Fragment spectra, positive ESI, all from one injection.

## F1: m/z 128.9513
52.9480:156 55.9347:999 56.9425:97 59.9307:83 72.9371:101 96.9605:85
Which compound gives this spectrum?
Reads as inorganic or metal-containing ion. Confidence 0.80.

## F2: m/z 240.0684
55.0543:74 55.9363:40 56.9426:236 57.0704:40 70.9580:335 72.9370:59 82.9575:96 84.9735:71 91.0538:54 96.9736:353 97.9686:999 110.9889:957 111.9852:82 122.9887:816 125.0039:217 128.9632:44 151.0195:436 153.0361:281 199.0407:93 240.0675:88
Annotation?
Reads as iron adduct ion (FeC10H18NO2+). Confidence 0.81.

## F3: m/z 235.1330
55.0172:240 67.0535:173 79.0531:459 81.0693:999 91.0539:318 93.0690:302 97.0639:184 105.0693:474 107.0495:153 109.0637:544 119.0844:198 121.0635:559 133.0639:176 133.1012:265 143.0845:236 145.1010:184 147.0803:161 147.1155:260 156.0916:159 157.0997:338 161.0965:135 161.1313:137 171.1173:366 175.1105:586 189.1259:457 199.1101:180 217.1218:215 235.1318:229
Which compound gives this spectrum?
Neutral losses: H2O to 217.1218, CH2O2 to 189.1259, C2H4O2 to 175.1105, CH2O2 + H2O to 171.1173. Low-mass fragments fit 171.1173 C13H15+, 145.1010 C11H13+, 133.1012 C10H13+, 107.0495 C7H7O+, 105.0693 C8H9+, 93.0690 C7H9+, 91.0539 C7H7+, 81.0693 C6H9+, 67.0535 C5H7+, 55.0172 C3H3O+. Often a marker: 91.0539 (benzyl or tropylium); isomers are possible. No formula scored well. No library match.

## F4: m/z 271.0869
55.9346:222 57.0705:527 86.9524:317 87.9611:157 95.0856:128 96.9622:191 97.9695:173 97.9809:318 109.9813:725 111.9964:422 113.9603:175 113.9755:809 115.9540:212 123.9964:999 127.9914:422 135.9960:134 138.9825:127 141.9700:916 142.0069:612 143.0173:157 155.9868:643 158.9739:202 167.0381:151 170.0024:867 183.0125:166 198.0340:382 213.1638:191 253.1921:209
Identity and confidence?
Reads as iron adduct ion (FeC11H21NO3+). Confidence 0.88.

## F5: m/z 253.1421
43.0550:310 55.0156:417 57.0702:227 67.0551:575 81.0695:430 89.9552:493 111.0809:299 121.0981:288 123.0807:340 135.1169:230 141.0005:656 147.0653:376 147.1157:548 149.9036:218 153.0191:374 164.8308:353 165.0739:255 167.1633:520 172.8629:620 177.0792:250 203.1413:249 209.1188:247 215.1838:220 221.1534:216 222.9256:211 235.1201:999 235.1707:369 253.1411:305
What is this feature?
Low-mass fragments fit 135.1169 C10H15+, 123.0807 C8H11O+, 111.0809 C7H11O+, 81.0695 C6H9+, 57.0702 C4H9+. No formula scored well. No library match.

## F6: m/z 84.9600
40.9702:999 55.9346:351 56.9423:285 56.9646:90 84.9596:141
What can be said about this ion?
Reads as inorganic or metal-containing ion. Confidence 0.80.

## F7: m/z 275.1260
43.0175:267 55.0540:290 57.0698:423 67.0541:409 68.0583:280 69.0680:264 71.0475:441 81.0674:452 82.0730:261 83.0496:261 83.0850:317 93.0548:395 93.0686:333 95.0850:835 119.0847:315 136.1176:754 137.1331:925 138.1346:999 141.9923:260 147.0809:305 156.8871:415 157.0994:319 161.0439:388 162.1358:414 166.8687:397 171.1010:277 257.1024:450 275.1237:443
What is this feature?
Best ion formula, uncertain: C14H20NaO4+.

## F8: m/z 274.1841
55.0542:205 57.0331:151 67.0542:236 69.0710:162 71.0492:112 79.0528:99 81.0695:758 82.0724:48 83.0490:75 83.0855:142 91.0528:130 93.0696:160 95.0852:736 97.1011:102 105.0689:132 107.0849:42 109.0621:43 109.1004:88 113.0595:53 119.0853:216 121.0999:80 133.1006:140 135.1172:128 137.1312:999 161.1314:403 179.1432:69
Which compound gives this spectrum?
Best ion formula, uncertain: C14H28NO2S+. Confidence 0.71.
Annotated peaks: 55.0542 = C4H7+; 57.0331 = C3H5O+; 67.0542 = C5H7+; 71.0492 = C4H7O+; 81.0695 = C6H9+; 83.0490 = C5H7O+; 83.0855 = C6H11+; 93.0696 = C7H9+; 95.0852 = C7H11+; 97.1011 = C7H13+; 105.0689 = C8H9+; 107.0849 = C8H11+; 109.1004 = C8H13+; 113.0595 = C6H9O2+; 119.0853 = C9H11+; 133.1006 = C10H13+; 135.1172 = C10H15+; 161.1314 = C12H17+; 179.1432 = C12H19O+ (C2H9NOS lost)

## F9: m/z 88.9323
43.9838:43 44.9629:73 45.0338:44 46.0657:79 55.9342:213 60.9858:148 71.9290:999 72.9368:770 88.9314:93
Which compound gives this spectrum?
Reads as inorganic or metal-containing ion. Confidence 0.80.

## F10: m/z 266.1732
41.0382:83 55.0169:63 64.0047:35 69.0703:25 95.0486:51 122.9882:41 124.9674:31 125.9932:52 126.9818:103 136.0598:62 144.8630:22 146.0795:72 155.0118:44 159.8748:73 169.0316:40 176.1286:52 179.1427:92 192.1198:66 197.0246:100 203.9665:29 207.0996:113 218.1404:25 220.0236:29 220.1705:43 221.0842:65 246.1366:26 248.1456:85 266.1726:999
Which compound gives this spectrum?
Composition C13H25NNaO3+; not identified further. This ion alone may not settle the call.

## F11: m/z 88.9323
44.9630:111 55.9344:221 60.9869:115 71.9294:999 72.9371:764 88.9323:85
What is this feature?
Reads as inorganic or metal-containing ion. Confidence 0.80.

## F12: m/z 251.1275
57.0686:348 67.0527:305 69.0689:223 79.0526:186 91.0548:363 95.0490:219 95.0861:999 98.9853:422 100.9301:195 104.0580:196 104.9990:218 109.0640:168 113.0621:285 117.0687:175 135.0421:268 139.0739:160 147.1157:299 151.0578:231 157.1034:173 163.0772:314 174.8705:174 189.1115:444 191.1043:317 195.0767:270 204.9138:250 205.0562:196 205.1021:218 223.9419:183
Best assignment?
Best ion formula, uncertain: C14H19O4+. Much of the strong signal is not assigned to this ion.

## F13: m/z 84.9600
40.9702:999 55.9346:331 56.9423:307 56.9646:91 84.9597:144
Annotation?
Reads as inorganic or metal-containing ion. Confidence 0.80.

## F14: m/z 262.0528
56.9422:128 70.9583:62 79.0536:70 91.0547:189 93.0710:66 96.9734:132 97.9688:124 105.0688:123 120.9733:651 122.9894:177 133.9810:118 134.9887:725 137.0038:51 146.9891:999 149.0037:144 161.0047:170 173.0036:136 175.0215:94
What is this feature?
Reads as iron adduct ion (FeC12H16NO2+). Confidence 0.82.

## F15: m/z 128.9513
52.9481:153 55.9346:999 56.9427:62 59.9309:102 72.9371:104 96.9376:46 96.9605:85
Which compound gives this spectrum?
Reads as inorganic or metal-containing ion. Confidence 0.80.

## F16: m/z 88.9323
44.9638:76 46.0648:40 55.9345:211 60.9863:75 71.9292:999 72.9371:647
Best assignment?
Reads as inorganic or metal-containing ion. Confidence 0.80.

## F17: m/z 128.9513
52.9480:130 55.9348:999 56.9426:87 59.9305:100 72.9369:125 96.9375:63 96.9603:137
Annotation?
Reads as inorganic or metal-containing ion. Confidence 0.80.

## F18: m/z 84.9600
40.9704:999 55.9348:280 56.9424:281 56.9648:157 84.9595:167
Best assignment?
Reads as inorganic or metal-containing ion. Confidence 0.80.

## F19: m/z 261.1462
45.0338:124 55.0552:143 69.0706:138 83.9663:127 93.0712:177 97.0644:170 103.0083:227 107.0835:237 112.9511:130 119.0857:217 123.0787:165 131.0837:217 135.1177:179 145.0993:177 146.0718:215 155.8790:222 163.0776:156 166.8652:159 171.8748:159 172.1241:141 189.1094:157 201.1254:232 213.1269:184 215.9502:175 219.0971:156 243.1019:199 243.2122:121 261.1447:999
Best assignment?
Best ion formula, uncertain: C14H22NaO3+.

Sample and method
Organism: Homo sapiens
MS platform: 6545 Q-TOF LC/MS
Sample: dose: 40 uL injection
Study: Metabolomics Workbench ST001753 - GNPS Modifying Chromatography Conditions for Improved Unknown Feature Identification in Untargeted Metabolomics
Keywords: GNPS
